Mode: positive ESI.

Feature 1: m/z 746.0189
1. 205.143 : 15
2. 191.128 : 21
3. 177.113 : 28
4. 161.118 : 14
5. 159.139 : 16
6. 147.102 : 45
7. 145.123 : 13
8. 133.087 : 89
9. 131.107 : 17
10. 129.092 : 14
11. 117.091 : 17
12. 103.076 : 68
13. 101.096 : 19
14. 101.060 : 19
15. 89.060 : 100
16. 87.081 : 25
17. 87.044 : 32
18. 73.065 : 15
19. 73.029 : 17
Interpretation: Small ions: 89.060 C4H9O2+, 87.044 C4H7O2+, 73.029 C3H5O2+. Often a marker: 89.060 (polyethylene glycol unit); isomers are possible. The spectrum may be mixed. Retention 311 s. Energy setting: 20.

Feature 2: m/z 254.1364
1. 254.137 : 22 <C13H20NO4+ (precursor)>
2. 219.102 : 58 <C13H15O3+ loss of H2O + NH3>
3. 191.107 : 100 <C12H15O2+ loss of CH5NO2>
4. 163.076 : 52 <C10H11O2+ loss of C3H9NO2>
5. 145.103 : 54 <C11H13+>
6. 133.086 : 30 <C6H13O3+>
7. 103.039 : 79 <C4H7O3+>
8. 89.060 : 27 <C4H9O2+ (piece *CC(C)C(=O)O)>
9. 87.045 : 29 <C4H7O2+ (piece *CC(C)C(=O)O)>
Interpretation: [M+NH4]+ of C13H16O4, probably Ibuprofen carboxy acid, CC(Cc1ccc(C(C)C(=O)O)cc1)C(=O)O. Likely class: Phenylpropanoic acids. A better scan would help confirm this. Confidence 0.85. Retention 312 s. Energy setting: 20.
Chance of each structure for C13H16O4 [M+NH4]+: Ibuprofen carboxy acid, CC(Cc1ccc(C(C)C(=O)O)cc1)C(=O)O: 0.85 | other: 0.15

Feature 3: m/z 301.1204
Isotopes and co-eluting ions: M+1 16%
1. 301.117 : 40 <C16H17N2O4+ (precursor)>
2. 283.109 : 57 <C16H15N2O3+ loss of H2O>
3. 255.113 : 100 <C15H15N2O2+ loss of CH2O2>
Interpretation: C16H17N2O4+; most likely C16H16N2O4 as [M+H]+. No structure assigned. Confidence 0.84. Retention 313 s. Energy setting: 20.
Chance of each structure for C16H16N2O4 [M+H]+: C=CC1=C(C)C(=CC2=C(C)C(=CCC(=O)O)C(=O)N2)NC1=O (in silico): 0.05 | C=CC1=C(C)C(=O)NC1=CC1=C(C)C(=CCC(=O)O)C(=O)N1 (in silico): 0.05 | other: 0.90

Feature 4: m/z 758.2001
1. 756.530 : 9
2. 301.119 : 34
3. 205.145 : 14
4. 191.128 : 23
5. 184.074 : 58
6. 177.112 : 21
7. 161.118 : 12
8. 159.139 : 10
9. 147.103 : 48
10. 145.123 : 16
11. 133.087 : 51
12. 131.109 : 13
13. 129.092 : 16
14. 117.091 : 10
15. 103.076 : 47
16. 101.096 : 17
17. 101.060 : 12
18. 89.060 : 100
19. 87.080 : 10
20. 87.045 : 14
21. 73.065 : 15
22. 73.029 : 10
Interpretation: Small ions: 131.109 C7H15O2+, 89.060 C4H9O2+, 87.045 C4H7O2+, 73.029 C3H5O2+. Often a marker: 89.060 (polyethylene glycol unit); isomers are possible. The spectrum may be mixed. Retention 314 s. Energy setting: 20.

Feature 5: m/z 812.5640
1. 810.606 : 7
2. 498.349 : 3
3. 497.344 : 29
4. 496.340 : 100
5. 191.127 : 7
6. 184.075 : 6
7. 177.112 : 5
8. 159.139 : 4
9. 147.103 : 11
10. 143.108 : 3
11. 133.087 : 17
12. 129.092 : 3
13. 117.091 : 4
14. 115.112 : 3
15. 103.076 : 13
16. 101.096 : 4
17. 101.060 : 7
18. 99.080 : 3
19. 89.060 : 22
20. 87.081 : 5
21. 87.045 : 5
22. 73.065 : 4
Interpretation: Small ions: 89.060 C4H9O2+, 87.045 C4H7O2+. Often a marker: 89.060 (polyethylene glycol unit); isomers are possible. The spectrum may be mixed. Retention 314 s. Energy setting: 20.

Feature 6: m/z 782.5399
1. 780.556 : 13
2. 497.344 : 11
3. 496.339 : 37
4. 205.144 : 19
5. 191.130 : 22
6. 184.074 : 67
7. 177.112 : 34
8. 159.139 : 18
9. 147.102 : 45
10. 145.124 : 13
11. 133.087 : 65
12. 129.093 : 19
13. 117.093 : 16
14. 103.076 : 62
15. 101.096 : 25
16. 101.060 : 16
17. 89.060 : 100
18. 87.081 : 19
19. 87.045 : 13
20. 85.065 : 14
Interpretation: Small ions: 89.060 C4H9O2+, 87.045 C4H7O2+. Often a marker: 89.060 (polyethylene glycol unit); isomers are possible. The spectrum may be mixed. Retention 315 s. Energy setting: 20.

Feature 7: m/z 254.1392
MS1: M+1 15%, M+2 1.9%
1. 254.138 : 24 <C13H20NO4+ (precursor)>
2. 220.107 : 14
3. 219.104 : 66 <C13H15O3+ loss of H2O + NH3>
4. 191.108 : 100 <C12H15O2+ loss of CH5NO2>
5. 163.077 : 39 <C10H11O2+ loss of C3H9NO2>
6. 145.102 : 41 <C11H13+>
7. 133.086 : 22 <C6H13O3+>
8. 131.071 : 20 <C6H11O3+>
9. 103.040 : 51 <C4H7O3+>
10. 89.060 : 44 <C4H9O2+ (piece *CC(C)C(=O)O)>
Interpretation: [M+NH4]+ of C13H16O4, probably Ibuprofen carboxy acid, CC(Cc1ccc(C(C)C(=O)O)cc1)C(=O)O. Likely class: Phenylpropanoic acids. Confidence 0.87. Retention 315 s. Energy setting: 20.
Chance of each structure for C13H16O4 [M+NH4]+: Ibuprofen carboxy acid, CC(Cc1ccc(C(C)C(=O)O)cc1)C(=O)O: 0.87 | other: 0.13

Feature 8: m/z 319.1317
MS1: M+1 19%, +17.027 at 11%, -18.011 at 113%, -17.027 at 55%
1. 303.105 : 11
2. 302.104 : 89 <C16H16NO5+ loss of NH3>
3. 301.119 : 100 <C16H17N2O4+ loss of H2O>
4. 284.112 : 18
5. 283.108 : 78 <C16H15N2O3+ loss of 2 H2O>
6. 257.099 : 11
7. 256.096 : 67 <C15H14NO3+ loss of CH5NO2>
8. 255.114 : 61 <C15H15N2O2+ loss of CH2O2 + H2O>
9. 242.103 : 10
10. 241.097 : 67 <C14H13N2O2+ loss of C2H6O3>
11. 240.092 : 16
12. 228.101 : 9 <C14H14NO2+ loss of C2H5NO3>
13. 227.119 : 9 <C14H15N2O+ loss of C2H4O4>
Interpretation: C16H19N2O5+; most likely C16H18N2O5 as [M+H]+. No structure assigned. A better scan would help confirm this. Confidence 0.92. Retention 315 s. Energy setting: 20.
Chance of each structure for C16H18N2O5 [M+H]+: C=CC1=C(C)C(=O)NC1(O)C=C1NC(=O)C(CCC(=O)O)=C1C: 0.17 | C=CC1=C(C)C(=O)NC1=CC1(O)NC(=O)C(CCC(=O)O)=C1C: 0.07 | C=CC1=C(C)C(O)(C=C2NC(=O)C(CCC(=O)O)=C2C)NC1=O: 0.05 | other: 0.71

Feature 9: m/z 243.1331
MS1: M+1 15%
1. 132.102 : 71 <C6H14NO2+>
2. 86.097 : 100 <C5H12N+>
3. 84.044 : 78 <C4H6NO+>
Interpretation: C11H19N2O4+; most likely C11H18N2O4 as [M+H]+. No structure assigned. Likely class: Carboxylic acids and derivatives. Confidence 0.84. Retention 316 s. Energy setting: 20.
Chance of each structure for C11H18N2O4 [M+H]+: Pyroglutamylleucine, CC(C)CC(NC(=O)C1CCC(=O)N1)C(=O)O: 0.26 | other: 0.74

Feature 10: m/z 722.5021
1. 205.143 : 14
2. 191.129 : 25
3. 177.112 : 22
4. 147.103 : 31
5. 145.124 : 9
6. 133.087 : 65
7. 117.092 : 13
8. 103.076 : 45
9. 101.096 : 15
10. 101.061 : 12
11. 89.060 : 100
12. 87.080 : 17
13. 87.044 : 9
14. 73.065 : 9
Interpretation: Small ions: 89.060 C4H9O2+, 87.044 C4H7O2+. Often a marker: 89.060 (polyethylene glycol unit); isomers are possible. Candidate ion formulas, none certain: C37H72NO12+ 0.27; C37H73NO10P+ 0.16. The spectrum may be mixed. Retention 317 s. Energy setting: 20.

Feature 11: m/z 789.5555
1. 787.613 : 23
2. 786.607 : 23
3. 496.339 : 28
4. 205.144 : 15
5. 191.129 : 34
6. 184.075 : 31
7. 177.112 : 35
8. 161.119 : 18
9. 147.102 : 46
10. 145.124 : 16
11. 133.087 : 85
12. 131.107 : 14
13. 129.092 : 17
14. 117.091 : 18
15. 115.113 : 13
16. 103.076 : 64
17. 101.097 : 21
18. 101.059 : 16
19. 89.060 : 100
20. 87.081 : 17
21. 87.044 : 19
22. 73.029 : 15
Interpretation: Small ions: 89.060 C4H9O2+, 87.044 C4H7O2+, 73.029 C3H5O2+. Often a marker: 89.060 (polyethylene glycol unit); isomers are possible. The spectrum may be mixed. Retention 317 s. Energy setting: 20.

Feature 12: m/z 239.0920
1. 239.092 : 36 <C12H15O5+ (precursor)>
2. 193.087 : 100 <C11H13O3+ loss of CH2O2>
3. 179.071 : 57 <C10H11O3+ loss of C2H4O2>
4. 145.051 : 33 <C6H9O4+ loss of C6H6O>
5. 134.098 : 33
6. 105.034 : 96 <C7H5O+>
Interpretation: C12H15O5+; most likely C12H14O5 as [M+H]+. No structure assigned. A better scan would help confirm this. Confidence 0.81. Retention 319 s. Energy setting: 20.

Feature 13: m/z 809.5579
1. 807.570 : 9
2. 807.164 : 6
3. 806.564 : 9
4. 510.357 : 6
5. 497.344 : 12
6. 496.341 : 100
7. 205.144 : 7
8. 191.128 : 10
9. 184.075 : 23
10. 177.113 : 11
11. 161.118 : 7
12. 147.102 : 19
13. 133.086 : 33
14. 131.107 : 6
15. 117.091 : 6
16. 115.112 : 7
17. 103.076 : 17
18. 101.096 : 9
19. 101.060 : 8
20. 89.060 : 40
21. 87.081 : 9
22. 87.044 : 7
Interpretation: Small ions: 89.060 C4H9O2+, 87.044 C4H7O2+. Often a marker: 89.060 (polyethylene glycol unit); isomers are possible. The spectrum may be mixed. Retention 320 s. Energy setting: 20.

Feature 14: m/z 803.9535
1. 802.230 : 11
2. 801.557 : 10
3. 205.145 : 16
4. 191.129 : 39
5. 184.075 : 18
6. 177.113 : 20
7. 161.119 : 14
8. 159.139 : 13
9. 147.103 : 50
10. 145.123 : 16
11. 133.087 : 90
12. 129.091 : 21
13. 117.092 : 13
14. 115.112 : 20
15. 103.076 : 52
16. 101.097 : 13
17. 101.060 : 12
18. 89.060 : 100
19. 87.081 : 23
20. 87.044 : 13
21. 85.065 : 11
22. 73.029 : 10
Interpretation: Small ions: 89.060 C4H9O2+, 87.044 C4H7O2+, 73.029 C3H5O2+. Often a marker: 89.060 (polyethylene glycol unit); isomers are possible. The spectrum may be mixed. Retention 320 s. Energy setting: 20.

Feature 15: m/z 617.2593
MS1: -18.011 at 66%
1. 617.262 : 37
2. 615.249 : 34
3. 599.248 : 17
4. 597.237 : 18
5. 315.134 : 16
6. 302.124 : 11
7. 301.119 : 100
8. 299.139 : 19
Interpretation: Precursor loses H2O to 599.248. Candidate ion formulas, none certain: C30H42NaO12+ 0.28. Retention 321 s. Energy setting: 20.

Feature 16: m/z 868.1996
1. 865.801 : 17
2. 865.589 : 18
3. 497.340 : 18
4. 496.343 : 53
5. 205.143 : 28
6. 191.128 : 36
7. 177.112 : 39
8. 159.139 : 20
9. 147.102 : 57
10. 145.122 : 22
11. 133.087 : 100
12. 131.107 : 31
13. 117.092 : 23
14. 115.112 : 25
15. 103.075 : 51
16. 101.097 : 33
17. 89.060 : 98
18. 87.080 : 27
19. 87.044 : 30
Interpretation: Small ions: 89.060 C4H9O2+, 87.044 C4H7O2+. Often a marker: 89.060 (polyethylene glycol unit); isomers are possible. The spectrum may be mixed. Retention 322 s. Energy setting: 20.

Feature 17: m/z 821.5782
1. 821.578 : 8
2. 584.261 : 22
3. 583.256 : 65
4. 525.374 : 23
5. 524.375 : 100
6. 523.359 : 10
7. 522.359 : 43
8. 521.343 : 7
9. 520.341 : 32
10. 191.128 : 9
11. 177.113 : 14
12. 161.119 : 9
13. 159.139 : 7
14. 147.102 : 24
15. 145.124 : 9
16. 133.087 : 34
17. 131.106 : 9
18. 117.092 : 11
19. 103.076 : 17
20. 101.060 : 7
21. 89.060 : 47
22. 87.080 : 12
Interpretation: Small ions: 89.060 C4H9O2+. Often a marker: 89.060 (polyethylene glycol unit); isomers are possible. The spectrum may be mixed. Retention 322 s. Energy setting: 20.

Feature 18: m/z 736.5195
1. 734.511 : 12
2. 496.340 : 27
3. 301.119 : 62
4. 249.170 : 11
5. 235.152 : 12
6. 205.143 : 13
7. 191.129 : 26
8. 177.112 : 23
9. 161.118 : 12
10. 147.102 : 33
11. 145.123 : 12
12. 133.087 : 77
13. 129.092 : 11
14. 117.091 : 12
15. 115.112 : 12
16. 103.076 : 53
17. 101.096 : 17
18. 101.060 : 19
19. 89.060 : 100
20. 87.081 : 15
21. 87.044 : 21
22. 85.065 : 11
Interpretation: Small ions: 89.060 C4H9O2+, 87.044 C4H7O2+. Often a marker: 89.060 (polyethylene glycol unit); isomers are possible. The spectrum may be mixed. Retention 322 s. Energy setting: 20.

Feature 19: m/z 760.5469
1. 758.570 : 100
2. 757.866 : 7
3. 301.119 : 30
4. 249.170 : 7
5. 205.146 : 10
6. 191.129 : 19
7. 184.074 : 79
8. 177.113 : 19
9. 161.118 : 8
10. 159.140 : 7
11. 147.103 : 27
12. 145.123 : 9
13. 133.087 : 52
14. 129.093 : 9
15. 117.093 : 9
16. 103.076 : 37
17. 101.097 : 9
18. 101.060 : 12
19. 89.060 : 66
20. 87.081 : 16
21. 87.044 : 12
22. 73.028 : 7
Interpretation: Small ions: 117.093 C6H13O2+, 89.060 C4H9O2+, 87.044 C4H7O2+, 73.028 C3H5O2+. Often a marker: 89.060 (polyethylene glycol unit); isomers are possible. Retention 323 s. Energy setting: 20.

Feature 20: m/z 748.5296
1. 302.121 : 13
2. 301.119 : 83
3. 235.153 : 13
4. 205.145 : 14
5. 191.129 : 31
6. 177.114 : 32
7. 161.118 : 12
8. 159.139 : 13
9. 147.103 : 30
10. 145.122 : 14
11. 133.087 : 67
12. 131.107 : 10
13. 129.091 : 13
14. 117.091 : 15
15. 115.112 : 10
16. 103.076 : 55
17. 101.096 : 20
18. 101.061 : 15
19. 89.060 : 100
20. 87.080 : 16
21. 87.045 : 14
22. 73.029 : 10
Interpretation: Small ions: 89.060 C4H9O2+, 87.045 C4H7O2+, 73.029 C3H5O2+. Often a marker: 89.060 (polyethylene glycol unit); isomers are possible. The spectrum may be mixed. Retention 323 s. Energy setting: 20.

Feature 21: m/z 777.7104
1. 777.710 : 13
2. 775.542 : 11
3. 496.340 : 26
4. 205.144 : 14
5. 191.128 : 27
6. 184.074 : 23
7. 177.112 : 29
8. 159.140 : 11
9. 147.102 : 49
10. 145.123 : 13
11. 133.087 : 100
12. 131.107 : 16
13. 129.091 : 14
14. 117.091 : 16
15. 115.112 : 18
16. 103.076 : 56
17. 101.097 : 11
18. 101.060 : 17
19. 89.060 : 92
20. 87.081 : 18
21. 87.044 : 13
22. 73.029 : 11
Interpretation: Small ions: 159.140 C9H19O2+, 89.060 C4H9O2+, 87.044 C4H7O2+, 73.029 C3H5O2+. Often a marker: 89.060 (polyethylene glycol unit); isomers are possible. The spectrum may be mixed. Retention 324 s. Energy setting: 20.

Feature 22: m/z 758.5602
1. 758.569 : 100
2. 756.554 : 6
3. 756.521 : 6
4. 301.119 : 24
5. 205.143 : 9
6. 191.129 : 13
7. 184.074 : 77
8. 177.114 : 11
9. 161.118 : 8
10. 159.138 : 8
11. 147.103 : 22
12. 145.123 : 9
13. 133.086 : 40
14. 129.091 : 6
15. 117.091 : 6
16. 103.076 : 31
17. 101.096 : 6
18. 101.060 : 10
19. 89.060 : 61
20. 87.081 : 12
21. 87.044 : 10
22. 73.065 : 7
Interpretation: Small ions: 89.060 C4H9O2+, 87.044 C4H7O2+. Often a marker: 89.060 (polyethylene glycol unit); isomers are possible. The spectrum may be mixed. Retention 325 s. Energy setting: 20.

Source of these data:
Organism: Homo sapiens
Instrument: Bruker Impact II QqTOF
Material: serum
Method: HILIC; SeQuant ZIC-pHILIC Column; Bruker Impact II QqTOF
Clinical group: compensated NAFLD-related cirrhosis
This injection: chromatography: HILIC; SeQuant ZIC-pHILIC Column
Data set: Cirrhosis-related metabolomics study
